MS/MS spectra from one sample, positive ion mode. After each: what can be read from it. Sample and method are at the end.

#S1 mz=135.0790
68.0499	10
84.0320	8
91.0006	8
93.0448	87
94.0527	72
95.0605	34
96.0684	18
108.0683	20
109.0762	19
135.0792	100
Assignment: Precursor loses HCN to 108.0683. Fragments with one fitting formula: 95.0605 C5H7N2+, 93.0448 C5H5N2+, 68.0499 C4H6N+. It comes off at 424 s.

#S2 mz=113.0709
54.0344	11	C3H4N+ loss of C2H5NO
70.0529	2
70.0655	7	C4H8N+ loss of HNCO
71.0607	9	C3H7N2+ loss of C2H2O
72.0811	3
83.0606	100	C4H7N2+ loss of CH2O
89.0022	3
95.0605	5	C5H7N2+ loss of H2O
96.0808	5
113.0710	9	C5H9N2O+ (precursor)
Assignment: Likely formula C5H8N2O ([M+H]+, ion C5H9N2O+). It comes off at 424 s.

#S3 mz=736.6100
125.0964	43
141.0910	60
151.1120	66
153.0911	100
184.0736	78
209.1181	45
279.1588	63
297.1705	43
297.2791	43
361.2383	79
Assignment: Fragments with one fitting formula: 151.1120 C10H15O+. It comes off at 428 s.

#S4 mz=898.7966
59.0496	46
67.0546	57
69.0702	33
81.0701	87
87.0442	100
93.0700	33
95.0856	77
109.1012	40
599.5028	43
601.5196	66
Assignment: Fragments with one fitting formula: 109.1012 C8H13+, 95.0856 C7H11+, 93.0700 C7H9+, 87.0442 C4H7O2+, 81.0701 C6H9+, 69.0702 C5H9+, 67.0546 C5H7+, 59.0496 C3H7O+. It comes off at 429 s.

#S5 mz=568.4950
85.0649	31	C5H9O+
99.0441	100	C5H7O2+
101.0598	43	C5H9O2+
113.0598	36	C6H9O2+
133.1012	49
147.1170	19	C11H15+
157.1015	16	C12H13+
175.1118	55	C12H15O+
193.1224	70	C12H17O2+
211.1331	74	C12H19O3+
Assignment: Best ion formula, uncertain: C34H66NO5+. This scan alone may not settle the call. It comes off at 429 s.

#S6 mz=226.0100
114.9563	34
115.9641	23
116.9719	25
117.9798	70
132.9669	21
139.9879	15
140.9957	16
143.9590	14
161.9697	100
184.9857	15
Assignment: Reads as inorganic or metal-containing ion. It comes off at 432 s.

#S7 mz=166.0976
83.0606	19	C4H7N2+ loss of C4H5NO
97.0763	5	C5H9N2+ loss of C3H3NO
102.9565	5
107.0604	8	C6H7N2+ loss of C2H5NO
122.0713	56	C6H8N3+ loss of C2H4O
124.0870	100	C6H10N3+ loss of C2H2O
125.0822	69
125.9723	5
148.0868	9	C8H10N3+ loss of H2O
166.0975	38	C8H12N3O+ (precursor)
Assignment: Likely formula C8H11N3O ([M+H]+, ion C8H12N3O+). It comes off at 433 s.
Chance of each structure for C8H11N3O [M+H]+: N-[(2-methylpyrimidin-4-yl)methyl]acetamide, CC(=O)NCc1ccnc(C)n1: 0.05 | CC(=O)Cc1cnc(C)nc1N (in silico): 0.05 | Cc1ncc(CCC=O)c(N)n1 (in silico): 0.03 | none of these: 0.87

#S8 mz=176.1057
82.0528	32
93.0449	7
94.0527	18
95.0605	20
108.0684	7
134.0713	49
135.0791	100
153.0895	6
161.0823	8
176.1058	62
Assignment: Fragments with one fitting formula: 161.0823 C8H9N4+, 134.0713 C7H8N3+. It comes off at 434 s.

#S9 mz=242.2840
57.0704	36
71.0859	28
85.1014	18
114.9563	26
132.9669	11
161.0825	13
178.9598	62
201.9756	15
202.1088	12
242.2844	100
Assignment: The ion is C16H36N+. May be an in-source fragment. It comes off at 436 s.

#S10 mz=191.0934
67.0296	14	C3H3N2+ loss of C6H8N2O
108.0563	9	C5H6N3+ loss of C4H5NO
108.9044	18
123.9726	9
124.0867	10	C6H10N3+ loss of C3HNO
148.9964	9
149.0823	100	C7H9N4+ loss of C2H2O
149.9306	13
167.0070	24
191.0931	11	C9H11N4O+ (precursor)
Assignment: Likely formula C9H10N4O ([M+H]+, ion C9H11N4O+). It comes off at 437 s.

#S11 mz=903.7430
59.0497	25	C3H7O+
67.0547	13	C5H7+
81.0702	49	C6H9+
87.0443	100	C4H7O2+
95.0857	30	C7H11+
97.1014	8	C7H13+
109.1013	12	C8H13+
121.1013	14
133.1012	10
234.8851	8
Assignment: Best ion formula, uncertain: C59H99O6+. This spectrum alone may not be enough to confirm it. It comes off at 438 s.

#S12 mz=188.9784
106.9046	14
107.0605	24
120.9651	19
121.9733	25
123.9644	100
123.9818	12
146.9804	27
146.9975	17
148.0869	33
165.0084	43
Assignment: Reads as inorganic or metal-containing ion. It comes off at 440 s.

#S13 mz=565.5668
281.2947	37	C18H37N2+
282.2786	100	C18H36NO+
283.2820	7
299.3052	26	C18H39N2O+
309.3261	32	C20H41N2+
310.3095	96	C20H40NO+
311.2188	14
311.3134	7
327.3372	21	C20H43N2O+
565.5681	12	C36H73N2O2+ (precursor)
Assignment: Likely N-[2-(hexadecanoylamino)ethyl]octadecanamide, CCCCCCCCCCCCCCCCCC(=O)NCCNC(=O)CCCCCCCCCCCCCCC or a close isomer (C36H72N2O2, [M+H]+). Likely class: Fatty Acyls. It comes off at 441 s.
Chance of each structure for C36H72N2O2 [M+H]+: N-[2-(hexadecanoylamino)ethyl]octadecanamide, CCCCCCCCCCCCCCCCCC(=O)NCCNC(=O)CCCCCCCCCCCCCCC: 0.73 | none of these: 0.27

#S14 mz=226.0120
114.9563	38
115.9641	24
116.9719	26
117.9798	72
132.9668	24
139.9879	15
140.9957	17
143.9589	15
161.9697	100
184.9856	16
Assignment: Reads as inorganic or metal-containing ion. It comes off at 443 s.

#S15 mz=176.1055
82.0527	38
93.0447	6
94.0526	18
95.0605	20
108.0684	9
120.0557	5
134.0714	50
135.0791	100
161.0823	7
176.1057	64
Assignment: Fragments with one fitting formula: 161.0823 C8H9N4+, 134.0714 C7H8N3+, 120.0557 C6H6N3+. It comes off at 445 s.

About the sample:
Source: Homo sapiens
Mass spectrometer: Q Exactive
Clinical group: healthy
Extract: ethanol-water (9:1)
Method: C18 positive ESI, Q Exactive
Material: nasal cavity
Project: Amerindians UrbanizationGradient
Repository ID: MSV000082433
